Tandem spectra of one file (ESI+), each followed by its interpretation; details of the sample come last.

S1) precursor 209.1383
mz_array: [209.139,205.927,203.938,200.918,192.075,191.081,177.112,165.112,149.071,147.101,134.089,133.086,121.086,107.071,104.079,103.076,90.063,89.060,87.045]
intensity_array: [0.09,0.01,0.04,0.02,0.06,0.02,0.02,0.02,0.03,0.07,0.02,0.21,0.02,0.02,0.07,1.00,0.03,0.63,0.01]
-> [M+H]+ of C9H20O5, probably COCCOCCOCCOCCO. Class: Organooxygen compounds. Eluted at 1.3 min.
Peaks:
89.060: C4H9O2+
103.076: C5H11O2+
147.101: C7H15O3+ loss of C2H6O2
209.139: precursor
Possible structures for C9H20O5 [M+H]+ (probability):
COCCOCCOCCOCCO 0.74
something else 0.26

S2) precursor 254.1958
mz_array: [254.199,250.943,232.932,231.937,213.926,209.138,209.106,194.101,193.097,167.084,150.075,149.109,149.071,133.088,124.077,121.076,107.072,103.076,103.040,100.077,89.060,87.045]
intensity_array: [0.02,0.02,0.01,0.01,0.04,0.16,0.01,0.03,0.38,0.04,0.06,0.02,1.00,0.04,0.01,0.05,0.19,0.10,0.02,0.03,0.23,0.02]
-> Tentative composition C11H28NO5+. This scan alone may not settle the call. Some main peaks are unassigned, so the spectrum may be mixed. Eluted at 1.3 min.

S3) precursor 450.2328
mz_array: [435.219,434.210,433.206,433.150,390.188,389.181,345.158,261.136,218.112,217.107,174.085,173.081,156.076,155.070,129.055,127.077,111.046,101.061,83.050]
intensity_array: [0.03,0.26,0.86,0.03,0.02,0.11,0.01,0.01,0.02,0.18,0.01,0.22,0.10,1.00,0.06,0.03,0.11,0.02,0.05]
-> [M+NH4]+ of C20H32O10, probably 1,4,7,14,17,20-hexaoxacyclohexacosane-8,13,21,26-tetrone, O=C1CCCCC(=O)OCCOCCOC(=O)CCCCC(=O)OCCOCCO1. Class: Carboxylic acids and derivatives. Eluted at 1.3 min.
Peaks:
83.050: C5H7O+
111.046: C6H7O2+
129.055: C6H9O3+
173.081: C8H13O4+
217.107: C10H17O5+
389.181: C18H29O9+ loss of C2H7NO
433.206: C20H33O10+ loss of NH3
Possible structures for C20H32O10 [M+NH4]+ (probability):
1,4,7,14,17,20-hexaoxacyclohexacosane-8,13,21,26-tetrone, O=C1CCCCC(=O)OCCOCCOC(=O)CCCCC(=O)OCCOCCO1 0.74
something else 0.26

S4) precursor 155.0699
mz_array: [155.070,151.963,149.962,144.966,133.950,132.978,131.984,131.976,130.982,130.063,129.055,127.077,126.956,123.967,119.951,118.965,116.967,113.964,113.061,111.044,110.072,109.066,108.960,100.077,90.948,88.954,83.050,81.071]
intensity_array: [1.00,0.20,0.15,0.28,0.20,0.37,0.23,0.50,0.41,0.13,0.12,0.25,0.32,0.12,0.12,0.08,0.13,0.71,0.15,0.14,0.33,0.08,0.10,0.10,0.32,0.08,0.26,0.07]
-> Tentative composition C8H11O3+. This scan alone may not settle the call. Some main peaks are unassigned, so the spectrum may be mixed. Eluted at 1.3 min.

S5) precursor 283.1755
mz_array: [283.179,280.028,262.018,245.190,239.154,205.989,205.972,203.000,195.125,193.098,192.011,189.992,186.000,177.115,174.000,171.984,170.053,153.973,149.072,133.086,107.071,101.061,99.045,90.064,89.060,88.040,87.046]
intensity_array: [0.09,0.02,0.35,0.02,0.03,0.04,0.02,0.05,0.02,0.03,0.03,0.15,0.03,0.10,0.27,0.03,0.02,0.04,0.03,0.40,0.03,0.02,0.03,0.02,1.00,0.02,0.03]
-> [M+H]+ of C12H26O7; best candidate, uncertain: Hexaethylene glycol, OCCOCCOCCOCCOCCOCCO. Class: Organooxygen compounds. Eluted at 1.3 min.
Peaks:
89.060: C4H9O2+
283.179: precursor
Possible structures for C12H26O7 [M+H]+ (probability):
Hexaethylene glycol, OCCOCCOCCOCCOCCOCCO 0.69
something else 0.31

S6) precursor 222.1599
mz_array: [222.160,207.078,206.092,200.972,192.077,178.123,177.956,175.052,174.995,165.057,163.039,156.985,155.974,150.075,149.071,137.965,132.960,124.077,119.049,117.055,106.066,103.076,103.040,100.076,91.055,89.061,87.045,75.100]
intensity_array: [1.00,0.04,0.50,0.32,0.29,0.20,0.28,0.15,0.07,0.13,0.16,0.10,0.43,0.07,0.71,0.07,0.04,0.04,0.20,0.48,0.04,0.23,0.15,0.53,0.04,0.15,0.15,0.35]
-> Ion C12H20N3O+, likely [M+H]+ of C12H19N3O; structure open. Some main peaks are unassigned, so the spectrum may be mixed. Eluted at 1.4 min.

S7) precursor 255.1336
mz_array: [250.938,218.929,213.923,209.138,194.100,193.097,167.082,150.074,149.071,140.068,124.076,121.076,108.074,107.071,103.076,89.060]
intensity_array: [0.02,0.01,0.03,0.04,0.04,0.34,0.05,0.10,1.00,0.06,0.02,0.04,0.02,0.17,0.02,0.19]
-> Tentatively Cc1ccc(NC(=O)OCCOCCO)cc1N or a related isomer (C12H18N2O4, [M+H]+). Class: Benzene and substituted derivatives. Eluted at 1.4 min.
Peaks:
89.060: C4H9O2+
107.071: C4H11O3+
121.076: C7H9N2+
149.071: C8H9N2O+
167.082: C8H11N2O2+ loss of C4H8O2
193.097: C10H13N2O2+ loss of C2H6O2
Possible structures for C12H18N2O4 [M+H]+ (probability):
Cc1ccc(NC(=O)OCCOCCO)cc1N 0.39
Cc1ccc(N)cc1NC(=O)OCCOCCO 0.21
Cc1c(N)cccc1NC(=O)OCCOCCO 0.15
something else 0.25

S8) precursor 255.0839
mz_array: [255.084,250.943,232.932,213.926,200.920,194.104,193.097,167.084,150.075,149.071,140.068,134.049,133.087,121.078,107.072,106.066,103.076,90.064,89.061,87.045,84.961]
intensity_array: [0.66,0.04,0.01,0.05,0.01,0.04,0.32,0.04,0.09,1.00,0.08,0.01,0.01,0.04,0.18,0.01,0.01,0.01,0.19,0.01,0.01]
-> Tentative composition C10H16NaO6+. Another ion of the same compound would help confirm this. Some main peaks are unassigned, so the spectrum may be mixed. Eluted at 1.4 min.

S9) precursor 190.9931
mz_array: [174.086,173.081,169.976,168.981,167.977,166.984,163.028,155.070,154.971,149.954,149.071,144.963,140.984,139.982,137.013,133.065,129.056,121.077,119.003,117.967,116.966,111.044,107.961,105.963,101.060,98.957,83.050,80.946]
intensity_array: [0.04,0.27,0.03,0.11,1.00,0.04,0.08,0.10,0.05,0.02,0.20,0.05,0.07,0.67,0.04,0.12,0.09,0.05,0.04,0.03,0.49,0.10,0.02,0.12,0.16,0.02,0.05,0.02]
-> Reads as inorganic or metal-containing ion. Eluted at 1.4 min.

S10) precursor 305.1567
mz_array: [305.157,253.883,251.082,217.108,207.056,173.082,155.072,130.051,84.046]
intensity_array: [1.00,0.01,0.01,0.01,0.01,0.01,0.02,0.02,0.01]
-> Tentative composition C12H26NaO7+. This scan alone may not settle the call. Eluted at 1.4 min.

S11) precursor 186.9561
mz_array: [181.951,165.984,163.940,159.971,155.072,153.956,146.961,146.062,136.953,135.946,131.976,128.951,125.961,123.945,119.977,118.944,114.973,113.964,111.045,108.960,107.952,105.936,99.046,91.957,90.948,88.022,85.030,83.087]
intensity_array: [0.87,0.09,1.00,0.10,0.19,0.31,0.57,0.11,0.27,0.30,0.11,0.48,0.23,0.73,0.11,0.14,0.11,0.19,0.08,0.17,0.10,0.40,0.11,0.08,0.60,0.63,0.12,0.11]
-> Reads as inorganic or metal-containing ion. Eluted at 1.4 min.

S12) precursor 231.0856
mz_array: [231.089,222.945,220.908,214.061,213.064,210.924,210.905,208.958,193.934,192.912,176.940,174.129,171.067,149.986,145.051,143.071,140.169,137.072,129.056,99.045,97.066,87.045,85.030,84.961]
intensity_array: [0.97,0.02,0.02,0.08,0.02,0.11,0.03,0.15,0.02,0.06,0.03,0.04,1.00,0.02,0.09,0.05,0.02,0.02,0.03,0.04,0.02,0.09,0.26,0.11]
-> Formula candidates: C11H11N4O2+ (46% of fragment height). Top candidate: [M+H]+ of C11H10N4O2. If C11H11N4O2+: fragments: 214.061 C11H8N3O2+, 171.067 C9H7N4+, 145.051 C7H5N4+, 87.045 C4H7O2+, 85.030 C4H5O2+. Eluted at 1.4 min.

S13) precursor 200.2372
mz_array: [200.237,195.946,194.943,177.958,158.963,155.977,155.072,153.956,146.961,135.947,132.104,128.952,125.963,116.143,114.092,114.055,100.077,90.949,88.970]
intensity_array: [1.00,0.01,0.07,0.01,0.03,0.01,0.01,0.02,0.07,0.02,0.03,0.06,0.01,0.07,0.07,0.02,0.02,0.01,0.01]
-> Tentative composition C13H30N+. This scan alone may not settle the call. Eluted at 1.5 min.

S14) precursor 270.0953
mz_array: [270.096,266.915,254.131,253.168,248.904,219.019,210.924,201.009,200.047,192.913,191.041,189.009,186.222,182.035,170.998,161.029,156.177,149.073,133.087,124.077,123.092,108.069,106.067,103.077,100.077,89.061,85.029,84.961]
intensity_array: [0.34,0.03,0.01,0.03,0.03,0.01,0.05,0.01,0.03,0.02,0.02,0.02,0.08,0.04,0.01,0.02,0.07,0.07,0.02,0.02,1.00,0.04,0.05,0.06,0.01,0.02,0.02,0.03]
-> Fragments with one fitting formula: 123.092 C7H11N2+, 103.077 C5H11O2+. Eluted at 1.5 min.

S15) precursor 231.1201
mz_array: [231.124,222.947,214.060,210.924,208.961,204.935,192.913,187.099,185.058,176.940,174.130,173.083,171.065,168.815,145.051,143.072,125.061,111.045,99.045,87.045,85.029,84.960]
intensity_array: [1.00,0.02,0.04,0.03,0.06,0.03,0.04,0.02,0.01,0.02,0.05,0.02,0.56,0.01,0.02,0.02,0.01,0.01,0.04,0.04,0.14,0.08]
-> Not annotated. Eluted at 1.5 min.

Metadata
Source: Homo sapiens
Mass spectrometer: Q Exactive
Preparation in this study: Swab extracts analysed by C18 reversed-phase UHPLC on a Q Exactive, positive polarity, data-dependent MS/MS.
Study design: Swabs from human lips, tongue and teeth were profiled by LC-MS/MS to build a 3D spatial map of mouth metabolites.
Method: C18 RP-UHPLC, Q Exactive, positive mode
Material: mouth swab
Project: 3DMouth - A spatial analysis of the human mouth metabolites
